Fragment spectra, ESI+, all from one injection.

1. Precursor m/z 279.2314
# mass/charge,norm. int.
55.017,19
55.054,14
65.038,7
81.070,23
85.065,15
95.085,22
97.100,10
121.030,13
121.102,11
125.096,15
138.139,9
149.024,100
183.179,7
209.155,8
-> The ion is C18H31O2+. Eluted at 1012 s.

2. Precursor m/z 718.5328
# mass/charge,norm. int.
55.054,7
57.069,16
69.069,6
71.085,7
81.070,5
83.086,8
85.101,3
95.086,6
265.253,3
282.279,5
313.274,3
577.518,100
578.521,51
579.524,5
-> Small ions: 95.086 C7H11+, 83.086 C6H11+, 71.085 C5H11+, 57.069 C4H9+, 55.054 C4H7+. Eluted at 991 s.

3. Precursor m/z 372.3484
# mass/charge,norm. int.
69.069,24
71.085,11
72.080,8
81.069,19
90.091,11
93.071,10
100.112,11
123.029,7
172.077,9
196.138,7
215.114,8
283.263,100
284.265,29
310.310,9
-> Small ions: 100.112 C6H14N+, 90.091 C4H12NO+, 71.085 C5H11+. Candidate ion formulas, none certain: C22H46NO3+, score 0.26. Eluted at 1008 s.

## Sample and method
Source: Pseudomonas aeruginosa
MS platform: timsTOF Pro
Strain: isolate ESP083
Time: grown to OD600 about 2
Material: bacterial cell pellet
Medium: LB medium
Method: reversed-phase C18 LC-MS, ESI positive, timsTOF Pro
Extract: methanol
Dataset: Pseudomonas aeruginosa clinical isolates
